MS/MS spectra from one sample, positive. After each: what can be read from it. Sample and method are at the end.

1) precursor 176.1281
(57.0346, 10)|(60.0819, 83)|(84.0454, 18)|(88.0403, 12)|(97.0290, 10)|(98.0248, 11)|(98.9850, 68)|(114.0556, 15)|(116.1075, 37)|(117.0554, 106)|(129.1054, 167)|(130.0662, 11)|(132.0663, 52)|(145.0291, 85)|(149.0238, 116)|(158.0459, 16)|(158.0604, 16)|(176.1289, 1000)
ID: Fragments with one fitting formula: 132.0663 C5H10NO3+, 117.0554 C5H9O3+, 88.0403 C3H6NO2+, 60.0819 C3H10N+, 57.0346 C3H5O+. RT = 10.4 min

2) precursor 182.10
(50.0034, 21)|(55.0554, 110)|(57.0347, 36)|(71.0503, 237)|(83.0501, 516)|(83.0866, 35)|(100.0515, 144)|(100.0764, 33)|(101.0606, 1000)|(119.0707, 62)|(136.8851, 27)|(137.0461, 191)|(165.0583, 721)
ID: Fragments with one fitting formula: 55.0554 C4H7+. RT = 5.3 min

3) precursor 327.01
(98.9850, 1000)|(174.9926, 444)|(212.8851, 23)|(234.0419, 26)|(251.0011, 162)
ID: Unassigned. RT = 10.8 min

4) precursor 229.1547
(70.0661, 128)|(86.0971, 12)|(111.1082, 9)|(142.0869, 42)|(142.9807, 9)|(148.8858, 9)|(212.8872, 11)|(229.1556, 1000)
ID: Fragments with one fitting formula: 86.0971 C5H12N+, 70.0661 C4H8N+. RT = 7.3 min

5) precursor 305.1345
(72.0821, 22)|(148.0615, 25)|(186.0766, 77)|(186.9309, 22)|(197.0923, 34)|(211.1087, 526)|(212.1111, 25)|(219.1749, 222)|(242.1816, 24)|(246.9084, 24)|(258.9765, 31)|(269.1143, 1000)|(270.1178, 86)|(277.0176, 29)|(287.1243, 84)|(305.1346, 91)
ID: No confident match or formula. RT = 13.6 min

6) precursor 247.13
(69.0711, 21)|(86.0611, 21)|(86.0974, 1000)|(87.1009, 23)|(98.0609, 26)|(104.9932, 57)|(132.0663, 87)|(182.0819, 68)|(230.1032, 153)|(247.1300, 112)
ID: Fragments with one fitting formula: 132.0663 C5H10NO3+, 86.0974 C5H12N+. RT = 12.8 min

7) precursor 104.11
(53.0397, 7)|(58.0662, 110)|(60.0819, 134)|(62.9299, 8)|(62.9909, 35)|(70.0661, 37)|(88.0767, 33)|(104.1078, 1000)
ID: Fragments with one fitting formula: 60.0819 C3H10N+, 58.0662 C3H8N+. RT = 9.3 min

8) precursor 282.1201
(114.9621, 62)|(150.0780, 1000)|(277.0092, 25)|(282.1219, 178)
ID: Unassigned. RT = 9.2 min

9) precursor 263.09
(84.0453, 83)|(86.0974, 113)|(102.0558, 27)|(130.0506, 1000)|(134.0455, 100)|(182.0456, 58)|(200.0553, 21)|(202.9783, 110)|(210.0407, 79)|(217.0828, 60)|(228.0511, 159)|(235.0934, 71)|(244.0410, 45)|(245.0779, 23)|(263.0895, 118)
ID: Fragments with one fitting formula: 130.0506 C5H8NO3+, 86.0974 C5H12N+, 84.0453 C4H6NO+. RT = 15.0 min

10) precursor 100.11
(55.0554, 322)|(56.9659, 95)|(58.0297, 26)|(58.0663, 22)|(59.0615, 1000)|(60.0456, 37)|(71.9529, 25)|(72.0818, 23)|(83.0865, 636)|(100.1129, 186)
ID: No annotation. RT = 13.8 min

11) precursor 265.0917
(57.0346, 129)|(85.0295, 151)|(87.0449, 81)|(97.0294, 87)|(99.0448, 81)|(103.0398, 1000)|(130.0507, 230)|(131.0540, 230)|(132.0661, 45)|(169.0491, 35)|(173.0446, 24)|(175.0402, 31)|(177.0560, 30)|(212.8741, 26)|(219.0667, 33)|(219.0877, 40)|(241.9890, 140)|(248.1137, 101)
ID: Fragments with one fitting formula: 130.0507 C5H8NO3+, 103.0398 C4H7O3+, 99.0448 C5H7O2+, 97.0294 C5H5O2+, 87.0449 C4H7O2+, 85.0295 C4H5O2+, 57.0346 C3H5O+. RT = 12.4 min

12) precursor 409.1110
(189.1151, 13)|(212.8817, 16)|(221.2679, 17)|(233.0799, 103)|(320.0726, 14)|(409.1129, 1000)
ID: Unassigned. RT = 7.0 min

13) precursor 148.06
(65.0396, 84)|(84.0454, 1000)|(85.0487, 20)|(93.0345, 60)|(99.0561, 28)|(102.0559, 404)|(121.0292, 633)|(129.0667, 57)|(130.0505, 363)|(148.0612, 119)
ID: Fragments with one fitting formula: 130.0505 C5H8NO3+, 102.0559 C4H8NO2+, 84.0454 C4H6NO+. RT = 15.1 min

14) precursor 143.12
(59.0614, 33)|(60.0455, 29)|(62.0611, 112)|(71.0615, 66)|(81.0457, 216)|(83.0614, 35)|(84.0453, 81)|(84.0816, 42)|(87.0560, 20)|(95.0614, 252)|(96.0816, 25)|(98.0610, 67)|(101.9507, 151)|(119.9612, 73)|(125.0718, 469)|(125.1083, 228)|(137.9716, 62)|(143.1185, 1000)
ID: Fragments with one fitting formula: 125.1083 C7H13N2+, 98.0610 C5H8NO+, 96.0816 C6H10N+, 84.0816 C5H10N+, 84.0453 C4H6NO+, 83.0614 C4H7N2+, 71.0615 C3H7N2+, 62.0611 C2H8NO+, 60.0455 C2H6NO+, 59.0614 C2H7N2+. RT = 7.2 min

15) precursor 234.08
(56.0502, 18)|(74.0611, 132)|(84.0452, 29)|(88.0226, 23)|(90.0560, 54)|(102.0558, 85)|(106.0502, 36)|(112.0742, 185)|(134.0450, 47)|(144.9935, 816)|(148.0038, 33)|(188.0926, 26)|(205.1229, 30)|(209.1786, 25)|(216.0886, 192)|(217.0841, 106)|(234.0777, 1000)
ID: Fragments with one fitting formula: 102.0558 C4H8NO2+, 90.0560 C3H8NO2+, 74.0611 C3H8NO+. RT = 15.2 min

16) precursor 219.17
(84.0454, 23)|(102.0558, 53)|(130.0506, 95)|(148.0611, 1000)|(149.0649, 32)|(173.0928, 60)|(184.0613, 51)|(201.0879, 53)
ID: Fragments with one fitting formula: 102.0558 C4H8NO2+. RT = 15.1 min

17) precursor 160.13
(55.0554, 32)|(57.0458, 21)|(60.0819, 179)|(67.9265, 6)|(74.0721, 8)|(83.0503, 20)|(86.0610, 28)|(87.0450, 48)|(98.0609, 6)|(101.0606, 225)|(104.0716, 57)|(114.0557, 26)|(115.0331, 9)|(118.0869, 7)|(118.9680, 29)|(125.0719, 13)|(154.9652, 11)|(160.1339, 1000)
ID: Not annotated. RT = 9.8 min

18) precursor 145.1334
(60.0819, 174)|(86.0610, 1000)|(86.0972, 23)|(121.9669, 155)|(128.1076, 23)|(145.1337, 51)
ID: Fragments with one fitting formula: 86.0610 C4H8NO+, 60.0819 C3H10N+. RT = 7.2 min

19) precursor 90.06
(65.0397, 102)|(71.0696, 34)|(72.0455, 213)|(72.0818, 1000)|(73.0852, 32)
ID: Unknown. RT = 10.3 min

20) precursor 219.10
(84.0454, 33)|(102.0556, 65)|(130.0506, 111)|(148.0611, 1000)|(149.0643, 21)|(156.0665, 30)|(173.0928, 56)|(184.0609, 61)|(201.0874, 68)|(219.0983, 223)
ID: Fragments with one fitting formula: 173.0928 C7H13N2O3+, 130.0506 C5H8NO3+, 102.0556 C4H8NO2+. RT = 15.0 min

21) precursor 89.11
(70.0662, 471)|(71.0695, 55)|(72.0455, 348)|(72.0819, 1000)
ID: Fragments with one fitting formula: 72.0819 C4H10N+. RT = 13.0 min

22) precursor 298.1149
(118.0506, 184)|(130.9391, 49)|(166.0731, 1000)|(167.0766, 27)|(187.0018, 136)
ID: Fragments with one fitting formula: 118.0506 C4H8NO3+. RT = 6.9 min

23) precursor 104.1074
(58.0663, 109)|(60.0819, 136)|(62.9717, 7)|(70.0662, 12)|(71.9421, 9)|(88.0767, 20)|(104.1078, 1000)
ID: Fragments with one fitting formula: 88.0767 C4H10NO+, 60.0819 C3H10N+, 58.0663 C3H8N+. RT = 10.7 min

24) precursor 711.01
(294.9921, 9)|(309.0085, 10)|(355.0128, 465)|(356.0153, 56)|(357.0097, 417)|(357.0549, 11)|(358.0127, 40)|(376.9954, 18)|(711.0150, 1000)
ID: No annotation. RT = 15.0 min

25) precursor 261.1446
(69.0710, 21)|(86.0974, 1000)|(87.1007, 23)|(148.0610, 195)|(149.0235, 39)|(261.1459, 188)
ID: Fragments with one fitting formula: 86.0974 C5H12N+. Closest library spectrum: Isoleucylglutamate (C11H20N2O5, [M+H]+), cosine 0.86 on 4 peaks; too weak to name it. RT = 12.5 min

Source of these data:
Species: Mycobacterium_sp
MS platform: Q Exactive
Preparation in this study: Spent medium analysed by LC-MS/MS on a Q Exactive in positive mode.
Method: Q Exactive, positive mode, LC-MS/MS
Material: spent medium
Strain: URHB0044
Treatment: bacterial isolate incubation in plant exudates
Project: Avena isolates exudates uptake
Accession: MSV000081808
